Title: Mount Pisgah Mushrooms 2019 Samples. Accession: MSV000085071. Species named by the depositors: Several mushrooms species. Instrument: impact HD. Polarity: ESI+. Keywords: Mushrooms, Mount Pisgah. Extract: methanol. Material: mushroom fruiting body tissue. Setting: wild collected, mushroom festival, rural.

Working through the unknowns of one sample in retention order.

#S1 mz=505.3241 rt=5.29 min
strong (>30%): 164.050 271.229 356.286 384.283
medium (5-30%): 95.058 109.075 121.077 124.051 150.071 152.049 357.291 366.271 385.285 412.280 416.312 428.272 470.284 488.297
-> Losses from the precursor: NH3 to 488.297. By mass alone: 109.075 C6H9N2+.

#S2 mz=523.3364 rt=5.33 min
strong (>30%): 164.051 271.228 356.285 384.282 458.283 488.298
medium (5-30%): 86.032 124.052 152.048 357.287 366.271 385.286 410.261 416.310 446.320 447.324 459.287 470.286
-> Losses from the precursor: H2O + NH3 to 488.298.

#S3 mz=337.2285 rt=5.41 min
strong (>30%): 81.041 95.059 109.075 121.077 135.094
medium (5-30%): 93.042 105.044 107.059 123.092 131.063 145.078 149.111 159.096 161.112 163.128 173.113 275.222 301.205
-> By mass alone: 123.092 C7H11N2+, 109.075 C6H9N2+, 105.044 C6H5N2+.

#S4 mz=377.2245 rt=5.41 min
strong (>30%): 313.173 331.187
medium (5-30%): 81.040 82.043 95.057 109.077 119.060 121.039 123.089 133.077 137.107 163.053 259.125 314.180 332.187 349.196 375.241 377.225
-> By mass alone: 137.107 C8H13N2+, 119.060 C7H7N2+, 109.077 C6H9N2+.

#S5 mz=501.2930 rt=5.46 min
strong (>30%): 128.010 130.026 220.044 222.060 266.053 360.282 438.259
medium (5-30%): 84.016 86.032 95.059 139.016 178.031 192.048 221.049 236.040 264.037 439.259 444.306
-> No confident match or formula.

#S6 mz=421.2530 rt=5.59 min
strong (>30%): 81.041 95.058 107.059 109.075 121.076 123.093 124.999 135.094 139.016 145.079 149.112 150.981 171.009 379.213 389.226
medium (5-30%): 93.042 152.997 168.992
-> Losses from the precursor: CH4O to 389.226. By mass alone: 121.076 C7H9N2+.

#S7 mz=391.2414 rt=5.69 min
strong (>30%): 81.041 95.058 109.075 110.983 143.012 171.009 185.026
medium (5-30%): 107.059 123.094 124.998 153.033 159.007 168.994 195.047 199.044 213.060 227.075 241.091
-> By mass alone: 109.075 C6H9N2+.

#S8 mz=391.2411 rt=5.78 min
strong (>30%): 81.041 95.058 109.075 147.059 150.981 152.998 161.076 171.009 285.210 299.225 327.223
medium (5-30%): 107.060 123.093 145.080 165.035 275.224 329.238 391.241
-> Losses from the precursor: CH2O2 + H2O to 327.223. By mass alone: 109.075 C6H9N2+, 107.060 C6H7N2+.

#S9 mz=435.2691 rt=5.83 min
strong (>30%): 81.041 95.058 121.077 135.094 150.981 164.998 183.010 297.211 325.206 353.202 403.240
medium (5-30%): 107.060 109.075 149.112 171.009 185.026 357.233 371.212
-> Losses from the precursor: CH4O to 403.240. By mass alone: 107.060 C6H7N2+.

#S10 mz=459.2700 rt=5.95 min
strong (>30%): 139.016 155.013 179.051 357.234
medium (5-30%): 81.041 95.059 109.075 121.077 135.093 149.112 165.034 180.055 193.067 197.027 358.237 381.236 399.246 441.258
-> Losses from the precursor: H2O to 441.258. By mass alone: 109.075 C6H9N2+.

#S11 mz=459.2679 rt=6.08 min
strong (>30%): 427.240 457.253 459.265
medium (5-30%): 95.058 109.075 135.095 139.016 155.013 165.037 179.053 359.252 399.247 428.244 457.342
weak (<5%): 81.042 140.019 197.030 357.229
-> Losses from the precursor: CH4O to 427.240. Candidate ion formulas, none certain: C20H40N2NaO8+ (score 0.10, explains 64%).

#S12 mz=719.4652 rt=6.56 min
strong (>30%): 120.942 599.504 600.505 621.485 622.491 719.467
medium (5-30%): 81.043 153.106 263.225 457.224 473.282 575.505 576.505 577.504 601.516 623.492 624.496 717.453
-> Best ion formula, uncertain: C39H69NaO8P+.

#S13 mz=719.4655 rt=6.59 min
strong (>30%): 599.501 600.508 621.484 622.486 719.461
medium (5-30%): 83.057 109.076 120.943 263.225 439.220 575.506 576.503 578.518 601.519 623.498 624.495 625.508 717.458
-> Best ion formula, uncertain: C39H69NaO8P+.
Peaks:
623.498: C39H68NaO4+ (HO4P lost)
621.484: C39H66NaO4+ (H3PO4 lost)
599.501: C37H68NaO4+ (C2HO4P lost)
575.506: C37H67O4+ (C2H2NaO4P lost)
439.220: C21H37NaO6P+

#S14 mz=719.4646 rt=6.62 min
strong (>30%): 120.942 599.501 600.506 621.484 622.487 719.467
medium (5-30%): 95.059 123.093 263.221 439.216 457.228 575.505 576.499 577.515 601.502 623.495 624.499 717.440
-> Best ion formula, uncertain: C39H69NaO8P+.
Peaks:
719.467: C39H69NaO8P+ (precursor)
621.484: C39H66NaO4+ (H3PO4 lost)
599.501: C37H68NaO4+ (C2HO4P lost)
575.505: C37H67O4+ (C2H2NaO4P lost)
263.221: C14H31O4+

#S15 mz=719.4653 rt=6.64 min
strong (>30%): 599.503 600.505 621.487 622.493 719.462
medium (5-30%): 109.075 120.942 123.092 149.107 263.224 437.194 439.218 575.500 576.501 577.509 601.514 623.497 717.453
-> Best ion formula, uncertain: C39H69NaO8P+.
Peaks:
719.462: C39H69NaO8P+ (precursor)
621.487: C39H66NaO4+ (H3PO4 lost)
599.503: C37H68NaO4+ (C2HO4P lost)

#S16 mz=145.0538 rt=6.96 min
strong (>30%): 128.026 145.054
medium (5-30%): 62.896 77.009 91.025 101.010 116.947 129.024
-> Best ion formula, uncertain: C6H10ClN2+. A better scan would help confirm this.
Peaks:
145.054: C6H10ClN2+ (precursor)
128.026: C6H7ClN+ (NH3 lost)

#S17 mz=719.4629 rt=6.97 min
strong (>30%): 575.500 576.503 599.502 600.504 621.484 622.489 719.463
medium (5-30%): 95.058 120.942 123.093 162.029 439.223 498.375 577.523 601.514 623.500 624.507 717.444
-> Best ion formula, uncertain: C39H69NaO8P+. A better scan would help confirm this.

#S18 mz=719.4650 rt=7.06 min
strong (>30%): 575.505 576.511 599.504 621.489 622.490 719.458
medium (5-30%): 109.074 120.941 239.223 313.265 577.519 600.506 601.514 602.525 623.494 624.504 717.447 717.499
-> Likely formula C39H69O8P ([M+Na]+, ion C39H69NaO8P+). Likely class: Glycerophospholipids. A better scan would help confirm this.
Peaks:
719.458: C39H69NaO8P+ (precursor)
599.504: C37H68NaO4+ (C2HO4P lost)
577.519: C37H69O4+ (C2NaO4P lost)
575.505: C37H67O4+ (C2H2NaO4P lost)

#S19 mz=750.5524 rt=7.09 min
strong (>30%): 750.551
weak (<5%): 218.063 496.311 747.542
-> Best ion formula, uncertain: C41H77NNaO9+. A better scan would help confirm this.

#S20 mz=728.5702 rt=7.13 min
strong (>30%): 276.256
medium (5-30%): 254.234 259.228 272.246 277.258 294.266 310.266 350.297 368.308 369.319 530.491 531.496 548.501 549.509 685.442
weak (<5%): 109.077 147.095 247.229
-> Best ion formula, uncertain: C41H78NO9+. A better scan would help confirm this. Much of the strong signal is not assigned to this ion.

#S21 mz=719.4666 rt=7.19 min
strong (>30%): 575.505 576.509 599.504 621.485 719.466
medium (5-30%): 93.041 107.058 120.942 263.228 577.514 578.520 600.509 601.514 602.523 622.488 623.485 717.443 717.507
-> Likely formula C39H69O8P ([M+Na]+, ion C39H69NaO8P+). Likely class: Glycerophospholipids. A better scan would help confirm this.
Peaks:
719.466: C39H69NaO8P+ (precursor)
621.485: C39H66NaO4+ (H3PO4 lost)
599.504: C37H68NaO4+ (C2HO4P lost)
575.505: C37H67O4+ (C2H2NaO4P lost)

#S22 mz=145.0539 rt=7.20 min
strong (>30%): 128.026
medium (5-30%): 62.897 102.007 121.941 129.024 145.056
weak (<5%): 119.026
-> Best ion formula, uncertain: C6H10ClN2+. A better scan would help confirm this.
Peaks:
128.026: C6H7ClN+ (NH3 lost)

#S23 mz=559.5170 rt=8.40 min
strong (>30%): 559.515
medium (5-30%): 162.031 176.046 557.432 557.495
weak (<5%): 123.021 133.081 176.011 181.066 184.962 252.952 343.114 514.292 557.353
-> Reads as inorganic or metal-containing ion. A better scan would help confirm this.

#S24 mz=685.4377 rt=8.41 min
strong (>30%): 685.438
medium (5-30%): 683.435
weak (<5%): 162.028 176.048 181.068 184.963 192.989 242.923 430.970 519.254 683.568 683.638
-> Best ion formula, uncertain: C42H63NaO4P+. This ion alone may not settle the call.

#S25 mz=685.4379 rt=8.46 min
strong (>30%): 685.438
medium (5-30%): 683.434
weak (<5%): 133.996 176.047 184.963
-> Ion formula C42H63NaO4P+; adduct and structure open. This ion alone may not settle the call.
